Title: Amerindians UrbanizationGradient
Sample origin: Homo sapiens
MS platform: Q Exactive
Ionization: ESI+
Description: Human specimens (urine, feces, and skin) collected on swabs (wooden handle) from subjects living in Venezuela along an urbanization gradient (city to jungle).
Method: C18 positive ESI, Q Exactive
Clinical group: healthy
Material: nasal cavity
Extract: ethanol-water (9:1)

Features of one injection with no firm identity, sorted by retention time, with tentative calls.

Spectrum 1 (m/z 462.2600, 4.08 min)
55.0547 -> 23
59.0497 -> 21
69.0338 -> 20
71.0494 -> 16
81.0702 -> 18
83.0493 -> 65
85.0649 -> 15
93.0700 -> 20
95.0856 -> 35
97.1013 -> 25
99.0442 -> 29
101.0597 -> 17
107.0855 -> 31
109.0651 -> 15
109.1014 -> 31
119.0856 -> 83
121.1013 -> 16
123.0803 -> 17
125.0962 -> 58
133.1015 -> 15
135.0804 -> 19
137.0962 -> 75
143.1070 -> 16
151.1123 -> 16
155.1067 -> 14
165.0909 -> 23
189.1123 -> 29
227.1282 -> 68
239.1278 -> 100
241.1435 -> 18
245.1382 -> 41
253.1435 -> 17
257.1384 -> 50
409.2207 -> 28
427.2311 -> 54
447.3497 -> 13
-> Formula candidates: C24H36N3O6+ 0.53. The first would be C24H35N3O6 as [M+H]+. Small ions: 137.0962 C9H13O+, 119.0856 C9H11+, 83.0493 C5H7O+.

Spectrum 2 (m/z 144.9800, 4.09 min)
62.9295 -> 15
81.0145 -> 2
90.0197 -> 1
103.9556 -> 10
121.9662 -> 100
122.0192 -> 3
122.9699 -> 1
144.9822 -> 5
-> Reads as inorganic or metal-containing ion. This scan alone may not settle the call. Estimated probability 0.78.

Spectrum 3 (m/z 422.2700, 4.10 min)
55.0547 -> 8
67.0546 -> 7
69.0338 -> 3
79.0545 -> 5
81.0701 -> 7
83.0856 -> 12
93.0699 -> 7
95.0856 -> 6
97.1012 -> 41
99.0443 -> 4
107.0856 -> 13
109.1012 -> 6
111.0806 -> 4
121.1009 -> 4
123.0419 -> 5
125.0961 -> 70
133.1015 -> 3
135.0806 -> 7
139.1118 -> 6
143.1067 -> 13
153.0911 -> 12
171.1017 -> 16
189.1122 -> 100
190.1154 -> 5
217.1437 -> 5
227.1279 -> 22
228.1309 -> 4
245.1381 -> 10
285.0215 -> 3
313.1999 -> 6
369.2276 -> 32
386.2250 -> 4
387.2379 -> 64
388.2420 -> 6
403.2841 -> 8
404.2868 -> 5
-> Small ions: 171.1017 C9H15O3+, 107.0856 C8H11+, 97.1012 C7H13+.

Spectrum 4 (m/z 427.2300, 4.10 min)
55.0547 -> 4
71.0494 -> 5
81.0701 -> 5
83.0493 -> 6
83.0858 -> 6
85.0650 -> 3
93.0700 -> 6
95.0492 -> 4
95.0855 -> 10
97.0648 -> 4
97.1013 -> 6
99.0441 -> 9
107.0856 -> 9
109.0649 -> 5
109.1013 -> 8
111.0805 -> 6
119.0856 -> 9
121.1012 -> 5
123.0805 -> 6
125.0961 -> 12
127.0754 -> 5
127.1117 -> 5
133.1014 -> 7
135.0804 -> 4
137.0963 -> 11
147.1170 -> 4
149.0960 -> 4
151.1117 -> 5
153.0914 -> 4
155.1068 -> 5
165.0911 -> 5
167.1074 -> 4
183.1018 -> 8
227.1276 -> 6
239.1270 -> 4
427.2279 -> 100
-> Formula candidates: C26H35O3S+ 0.30; C20H36NaO8+ 0.12. Small ions: 137.0963 C9H13O+, 99.0441 C5H7O2+, 95.0855 C7H11+.

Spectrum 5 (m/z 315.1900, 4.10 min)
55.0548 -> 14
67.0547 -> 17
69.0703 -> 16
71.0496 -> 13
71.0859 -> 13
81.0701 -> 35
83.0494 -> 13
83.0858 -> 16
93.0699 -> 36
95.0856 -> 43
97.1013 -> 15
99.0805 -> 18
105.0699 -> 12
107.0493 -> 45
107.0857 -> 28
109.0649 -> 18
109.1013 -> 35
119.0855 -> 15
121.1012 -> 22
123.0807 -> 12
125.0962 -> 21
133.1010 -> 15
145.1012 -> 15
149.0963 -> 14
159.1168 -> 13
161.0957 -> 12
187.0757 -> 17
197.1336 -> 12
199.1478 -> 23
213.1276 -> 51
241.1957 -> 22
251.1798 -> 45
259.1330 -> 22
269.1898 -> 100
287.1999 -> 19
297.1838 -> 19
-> Small ions: 107.0493 C7H7O+, 95.0856 C7H11+, 93.0699 C7H9+.

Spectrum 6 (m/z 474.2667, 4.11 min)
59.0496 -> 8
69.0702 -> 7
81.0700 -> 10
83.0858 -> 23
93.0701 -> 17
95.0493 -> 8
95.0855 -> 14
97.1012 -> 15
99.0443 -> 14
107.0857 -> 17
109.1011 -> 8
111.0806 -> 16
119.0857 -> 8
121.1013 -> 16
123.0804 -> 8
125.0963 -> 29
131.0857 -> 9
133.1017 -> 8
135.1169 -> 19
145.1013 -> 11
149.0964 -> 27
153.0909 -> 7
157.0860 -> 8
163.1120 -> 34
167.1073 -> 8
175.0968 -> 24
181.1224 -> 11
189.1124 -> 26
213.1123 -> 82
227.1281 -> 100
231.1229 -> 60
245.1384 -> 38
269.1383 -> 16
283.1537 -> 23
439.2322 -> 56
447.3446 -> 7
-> Small ions: 163.1120 C11H15O+, 149.0964 C10H13O+, 83.0858 C6H11+.

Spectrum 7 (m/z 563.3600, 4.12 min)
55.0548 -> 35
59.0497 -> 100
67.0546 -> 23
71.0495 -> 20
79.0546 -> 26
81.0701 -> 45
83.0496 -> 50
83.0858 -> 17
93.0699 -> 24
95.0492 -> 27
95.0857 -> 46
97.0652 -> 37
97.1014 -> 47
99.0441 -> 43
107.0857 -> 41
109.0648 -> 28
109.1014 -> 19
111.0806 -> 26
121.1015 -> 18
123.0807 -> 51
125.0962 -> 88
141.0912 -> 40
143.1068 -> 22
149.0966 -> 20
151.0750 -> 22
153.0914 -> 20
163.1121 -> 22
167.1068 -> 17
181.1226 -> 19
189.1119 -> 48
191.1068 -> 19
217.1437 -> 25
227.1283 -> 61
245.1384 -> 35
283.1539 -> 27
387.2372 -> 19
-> Formula candidates: C32H51O8+ 0.23. Small ions: 97.1014 C7H13+, 83.0496 C5H7O+, 59.0497 C3H7O+.

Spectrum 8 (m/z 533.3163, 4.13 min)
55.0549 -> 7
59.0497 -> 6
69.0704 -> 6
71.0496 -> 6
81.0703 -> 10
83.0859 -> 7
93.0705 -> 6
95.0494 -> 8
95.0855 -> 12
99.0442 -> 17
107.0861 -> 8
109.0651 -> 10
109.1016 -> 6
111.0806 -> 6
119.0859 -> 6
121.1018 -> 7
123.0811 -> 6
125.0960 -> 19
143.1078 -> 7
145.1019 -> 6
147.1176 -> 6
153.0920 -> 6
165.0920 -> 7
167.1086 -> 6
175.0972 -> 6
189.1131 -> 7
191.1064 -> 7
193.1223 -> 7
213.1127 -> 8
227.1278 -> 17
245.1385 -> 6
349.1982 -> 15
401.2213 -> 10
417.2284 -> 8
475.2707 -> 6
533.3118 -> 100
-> Small ions: 109.0651 C7H9O+, 99.0442 C5H7O2+, 95.0855 C7H11+.
